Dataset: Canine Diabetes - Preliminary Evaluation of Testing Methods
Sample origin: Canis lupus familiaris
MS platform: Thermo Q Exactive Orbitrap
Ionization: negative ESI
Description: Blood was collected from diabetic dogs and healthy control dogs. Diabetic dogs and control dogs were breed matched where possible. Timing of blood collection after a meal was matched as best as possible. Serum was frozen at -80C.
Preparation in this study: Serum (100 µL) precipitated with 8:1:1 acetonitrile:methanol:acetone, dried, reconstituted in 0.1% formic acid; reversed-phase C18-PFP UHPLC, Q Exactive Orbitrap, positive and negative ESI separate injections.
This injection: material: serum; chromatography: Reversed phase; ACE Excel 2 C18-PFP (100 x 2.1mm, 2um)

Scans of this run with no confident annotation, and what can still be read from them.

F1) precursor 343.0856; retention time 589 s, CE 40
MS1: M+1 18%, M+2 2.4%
{m=79.957 h=100; m=92.080 h=4; m=149.061 h=76 = C9H9O2-; m=151.077 h=5 = C9H11O2-; m=166.930 h=4; m=204.115 h=4; m=219.138 h=38; m=229.017 h=40 = C9H9O5S-; m=309.304 h=4; m=318.734 h=4; m=343.086 h=86 = precursor}
Ion C15H19O7S-, likely [M-H]- of C15H20O7S; structure open.
Candidates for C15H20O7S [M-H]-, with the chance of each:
50% gamma-CEHC sulfate, Cc1c(OS(=O)(=O)O)cc2c(c1C)OC(C)(CCC(=O)O)CC2
50% something else

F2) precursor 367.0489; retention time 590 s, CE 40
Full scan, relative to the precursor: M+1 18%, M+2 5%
{m=79.957 h=6; m=93.034 h=100 = C6H5O-; m=182.119 h=5; m=199.076 h=8 = C13H11O2-; m=367.048 h=10 = precursor}
Tentatively O=S(=O)(O)Oc1ccc(C2COc3cc(O)ccc3C2)cc1 or a related isomer (C15H14O6S, [M+HCOO]-). Another ion of the same compound would help confirm this.

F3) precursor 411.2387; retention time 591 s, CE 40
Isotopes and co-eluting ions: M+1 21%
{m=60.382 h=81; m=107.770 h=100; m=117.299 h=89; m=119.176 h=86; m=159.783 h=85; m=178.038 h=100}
The ion is C22H35O7-. A better scan would help confirm this. Some main peaks are unassigned, so the spectrum may be mixed.

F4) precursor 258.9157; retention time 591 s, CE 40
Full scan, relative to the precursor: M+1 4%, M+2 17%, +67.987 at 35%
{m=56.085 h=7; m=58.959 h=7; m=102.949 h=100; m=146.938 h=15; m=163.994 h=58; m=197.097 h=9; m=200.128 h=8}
Reads as inorganic or metal-containing ion.

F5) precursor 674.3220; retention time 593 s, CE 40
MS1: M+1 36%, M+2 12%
{m=171.013 h=9 = C7H7O3S-; m=243.129 h=10; m=410.500 h=9; m=498.290 h=100 = C26H44NO6S-; m=674.320 h=21 = precursor}
Ion formula probably C32H52NO12S-.
Candidates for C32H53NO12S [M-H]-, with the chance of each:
40% CC(CCC(=O)NCCS(=O)(=O)O)C1CCC2C3CCC4CC(OC5OC(C(=O)O)C(O)C(O)C5O)CCC4(C)C3CC(O)C12C
60% something else

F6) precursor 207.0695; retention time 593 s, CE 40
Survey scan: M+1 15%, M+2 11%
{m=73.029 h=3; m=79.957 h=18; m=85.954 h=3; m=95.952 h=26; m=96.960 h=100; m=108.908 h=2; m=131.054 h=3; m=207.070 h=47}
Reads as inorganic or metal-containing ion.

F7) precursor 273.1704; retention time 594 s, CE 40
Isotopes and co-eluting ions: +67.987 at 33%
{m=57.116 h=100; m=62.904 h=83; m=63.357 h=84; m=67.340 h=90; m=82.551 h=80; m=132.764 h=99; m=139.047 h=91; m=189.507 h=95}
The ion is C14H25O5-. A better scan would help confirm this. Some main peaks are unassigned, so the spectrum may be mixed.

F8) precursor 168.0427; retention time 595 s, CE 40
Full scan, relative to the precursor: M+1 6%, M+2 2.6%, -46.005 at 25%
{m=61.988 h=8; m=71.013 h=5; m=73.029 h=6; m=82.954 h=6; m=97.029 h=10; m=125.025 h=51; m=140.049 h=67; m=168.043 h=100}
Losses from the precursor: CO to 140.049. Tentative formulas, best first: C4H11NO4P- (53% of fragment height).

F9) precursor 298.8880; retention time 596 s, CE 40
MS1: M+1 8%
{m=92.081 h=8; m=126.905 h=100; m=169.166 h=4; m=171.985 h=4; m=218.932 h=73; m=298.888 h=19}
Reads as inorganic or metal-containing ion.

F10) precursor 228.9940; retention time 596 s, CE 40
{m=60.988 h=8; m=65.080 h=9; m=68.995 h=54 = CF3-; m=96.960 h=10; m=111.883 h=9; m=112.986 h=100 = C2F3O2-; m=215.170 h=8}
Ion formula probably C4H3F6O4-. The spectrum may be mixed.

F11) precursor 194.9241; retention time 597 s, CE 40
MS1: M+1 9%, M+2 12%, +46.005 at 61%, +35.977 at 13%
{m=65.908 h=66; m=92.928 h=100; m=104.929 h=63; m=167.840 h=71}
Reads as inorganic or metal-containing ion.

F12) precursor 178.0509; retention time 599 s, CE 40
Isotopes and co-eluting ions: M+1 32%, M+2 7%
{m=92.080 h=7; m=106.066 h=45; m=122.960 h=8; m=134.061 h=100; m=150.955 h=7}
Losses from the precursor: CO2 to 134.061.

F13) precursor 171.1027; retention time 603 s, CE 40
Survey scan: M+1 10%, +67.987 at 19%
{m=59.013 h=100 = C2H3O2-; m=60.384 h=3; m=62.400 h=3; m=63.903 h=2; m=106.523 h=3; m=114.351 h=3; m=128.878 h=25; m=144.428 h=3}
The ion is C9H15O3-.

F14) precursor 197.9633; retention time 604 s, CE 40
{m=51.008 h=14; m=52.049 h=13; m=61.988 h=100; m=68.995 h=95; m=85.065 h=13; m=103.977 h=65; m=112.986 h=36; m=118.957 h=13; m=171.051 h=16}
Likely salt cluster ion: C2NO5F3Na-.

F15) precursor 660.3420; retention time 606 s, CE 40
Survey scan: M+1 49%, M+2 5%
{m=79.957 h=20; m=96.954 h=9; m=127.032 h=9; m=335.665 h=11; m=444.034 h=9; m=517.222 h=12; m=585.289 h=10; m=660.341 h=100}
Ion formula probably C32H54NO11S-. A better scan would help confirm this.

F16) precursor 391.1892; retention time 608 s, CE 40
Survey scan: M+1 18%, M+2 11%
{m=78.959 h=100 = O3P-; m=96.969 h=16 = H2O4P-; m=391.190 h=20 = precursor}
Ion formula probably C18H32O7P-.

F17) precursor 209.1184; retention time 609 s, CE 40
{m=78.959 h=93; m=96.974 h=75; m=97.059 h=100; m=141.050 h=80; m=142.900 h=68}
Ion formula probably C12H17O3-. Some main peaks are unassigned, so the spectrum may be mixed. The spectrum may be mixed.

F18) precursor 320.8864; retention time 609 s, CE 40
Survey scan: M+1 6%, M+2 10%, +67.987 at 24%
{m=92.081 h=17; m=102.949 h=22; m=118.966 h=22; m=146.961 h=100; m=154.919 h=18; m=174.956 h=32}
Reads as inorganic or metal-containing ion.

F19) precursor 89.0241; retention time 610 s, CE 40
{m=59.013 h=8 = C2H3O2- loss of CH2O; m=60.992 h=79 = CHO3- loss of C2H4; m=80.905 h=3; m=89.024 h=100 = precursor}
Ion formula probably C3H5O3-. The spectrum may be mixed.
Candidates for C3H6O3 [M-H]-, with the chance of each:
18% Methoxyacetic acid, COCC(=O)O
82% something else

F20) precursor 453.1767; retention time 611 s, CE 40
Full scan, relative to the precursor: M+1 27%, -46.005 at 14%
{m=85.029 h=100 = C4H5O2-; m=112.986 h=21; m=113.024 h=64 = C5H5O3-; m=136.035 h=14; m=156.853 h=14; m=190.904 h=16; m=205.991 h=15; m=209.864 h=19}
Ion formula probably C22H29O10-.

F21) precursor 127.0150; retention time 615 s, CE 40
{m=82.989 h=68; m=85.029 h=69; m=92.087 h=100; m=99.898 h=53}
Ion formula probably C4H3N2O3-. The spectrum may be mixed.

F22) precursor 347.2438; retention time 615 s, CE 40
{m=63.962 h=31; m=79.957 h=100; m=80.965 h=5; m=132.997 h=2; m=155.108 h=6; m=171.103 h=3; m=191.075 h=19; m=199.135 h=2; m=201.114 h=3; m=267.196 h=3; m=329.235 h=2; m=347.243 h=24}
Ion formula probably C18H35O6-. Some main peaks are unassigned, so the spectrum may be mixed. The spectrum may be mixed.

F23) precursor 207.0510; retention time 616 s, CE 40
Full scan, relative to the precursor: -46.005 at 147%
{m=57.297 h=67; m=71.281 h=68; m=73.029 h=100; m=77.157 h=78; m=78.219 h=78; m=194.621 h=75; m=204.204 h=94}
The ion is C7H11O7-. A better scan would help confirm this. Some main peaks are unassigned, so the spectrum may be mixed.

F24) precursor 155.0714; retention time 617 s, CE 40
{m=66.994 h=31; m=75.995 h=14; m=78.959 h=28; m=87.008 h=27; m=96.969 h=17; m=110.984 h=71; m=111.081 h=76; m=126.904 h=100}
Losses from the precursor: CO2 to 111.081. The spectrum may be mixed.

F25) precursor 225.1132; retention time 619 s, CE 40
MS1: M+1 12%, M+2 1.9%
{m=59.013 h=18 = C2H3O2-; m=89.024 h=19 = C3H5O3-; m=89.895 h=14; m=150.916 h=17; m=181.124 h=100 = C11H17O2- loss of CO2; m=225.115 h=32 = precursor}
Ion C12H17O4-, likely [M-H]- of C12H18O4; structure open.

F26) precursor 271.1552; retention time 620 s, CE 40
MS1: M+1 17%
{m=53.937 h=46; m=59.013 h=77 = C2H3O2-; m=180.841 h=54; m=211.134 h=100 = C12H19O3- loss of C2H4O2; m=271.157 h=78 = precursor}
Ion formula probably C14H23O5-.

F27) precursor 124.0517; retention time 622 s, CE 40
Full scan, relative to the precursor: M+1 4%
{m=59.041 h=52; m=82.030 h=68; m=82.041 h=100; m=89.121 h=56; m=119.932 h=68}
Ion C5H6N3O-, likely [M-H]- of C5H7N3O; structure open.

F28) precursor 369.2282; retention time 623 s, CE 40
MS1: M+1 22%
{m=105.009 h=6; m=125.097 h=7 = C8H13O- (piece *C=CC(O)CCCCC); m=164.928 h=10; m=169.087 h=100 = C9H13O3-; m=195.104 h=38}
[M-H]- of C20H34O6, probably TXB2, CCCCCC(O)C=CC1OC(O)CC(O)C1CC=CCCCC(=O)O.
Candidates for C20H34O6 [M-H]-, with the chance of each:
83% TXB2, CCCCCC(O)C=CC1OC(O)CC(O)C1CC=CCCCC(=O)O
17% something else

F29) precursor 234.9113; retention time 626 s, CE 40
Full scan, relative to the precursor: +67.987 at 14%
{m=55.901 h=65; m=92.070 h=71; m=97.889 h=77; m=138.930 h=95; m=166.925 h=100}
Reads as inorganic or metal-containing ion.
